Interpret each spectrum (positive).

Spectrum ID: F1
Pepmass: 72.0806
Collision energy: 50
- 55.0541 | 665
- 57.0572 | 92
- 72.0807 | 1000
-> Ion formula C4H10N+; adduct and structure open. Possibly formed in the source. Estimated probability 1.00. It comes off at 15.6 min.

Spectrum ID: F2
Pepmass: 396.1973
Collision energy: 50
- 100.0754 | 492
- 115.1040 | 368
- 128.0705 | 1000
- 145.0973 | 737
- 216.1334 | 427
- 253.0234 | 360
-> Best ion formula, uncertain: C15H30N3O9+. A better scan would help confirm this. Estimated probability 0.70. It comes off at 15.6 min.

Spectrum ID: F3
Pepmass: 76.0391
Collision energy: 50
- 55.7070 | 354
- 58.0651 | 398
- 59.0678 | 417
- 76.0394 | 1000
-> Best ion formula, uncertain: C2H6NO2+. It comes off at 15.6 min.

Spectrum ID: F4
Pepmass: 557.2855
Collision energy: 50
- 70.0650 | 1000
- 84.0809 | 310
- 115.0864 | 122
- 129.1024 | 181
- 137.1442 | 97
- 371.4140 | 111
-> Ranked ion formulas (unconfirmed): C30H41N2O8+ (78% of fragment height). Low-mass fragments fit 129.1024 C6H13N2O+, 84.0809 C5H10N+, 70.0650 C4H8N+. It comes off at 15.6 min.

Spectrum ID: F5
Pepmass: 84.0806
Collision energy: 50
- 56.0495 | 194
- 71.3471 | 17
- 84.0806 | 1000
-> Ion formula C5H10N+; adduct and structure open. A better scan would help confirm this. Estimated probability 0.98. It comes off at 15.6 min.
Candidates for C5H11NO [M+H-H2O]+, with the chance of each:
- Prolinol, OCC1CCCN1: 0.16
- none of these: 0.84

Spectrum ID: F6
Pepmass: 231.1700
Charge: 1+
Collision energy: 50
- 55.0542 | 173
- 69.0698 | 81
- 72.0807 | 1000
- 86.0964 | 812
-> [M+H]+ of C11H22N2O3; a weak lead is ValylIsoleucine, CCC(C)C(NC(=O)C(N)C(C)C)C(=O)O or something close to it. Class: Carboxylic acids and derivatives. Estimated probability 0.55. It comes off at 15.6 min.

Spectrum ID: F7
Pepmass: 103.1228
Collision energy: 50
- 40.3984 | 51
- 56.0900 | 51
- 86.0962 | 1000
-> C5H15N2+; most likely C5H14N2 as [M+H]+. No structure assigned. Class: Organonitrogen compounds. A better scan would help confirm this. Estimated probability 0.76. It comes off at 15.6 min.
Candidates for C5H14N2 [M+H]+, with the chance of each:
- Cadaverine, NCCCCCN: 0.14
- Dimethylaminopropylamine, CN(C)CCCN: 0.05
- N-Isopropylethylenediamine, CC(C)NCCN: 0.04
- N'-methyl-N'-propan-2-ylmethanediamine, CC(C)N(C)CN: 0.03
- none of these: 0.74

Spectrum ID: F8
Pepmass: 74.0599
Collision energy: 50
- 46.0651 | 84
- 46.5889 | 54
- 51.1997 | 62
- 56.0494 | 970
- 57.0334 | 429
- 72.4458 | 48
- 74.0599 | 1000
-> C3H8NO+; most likely C3H7NO as [M+H]+. No structure assigned. Estimated probability 0.89. It comes off at 15.6 min.
Candidates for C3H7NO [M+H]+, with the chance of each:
- Aminoacetone, CC(=O)CN: 0.39
- Propanamide, CCC(N)=O: 0.09
- 2-aminoprop-2-en-1-ol, C=C(N)CO: 0.03
- none of these: 0.49

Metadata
MS platform: Thermo Orbitrap Exploris 240
Sample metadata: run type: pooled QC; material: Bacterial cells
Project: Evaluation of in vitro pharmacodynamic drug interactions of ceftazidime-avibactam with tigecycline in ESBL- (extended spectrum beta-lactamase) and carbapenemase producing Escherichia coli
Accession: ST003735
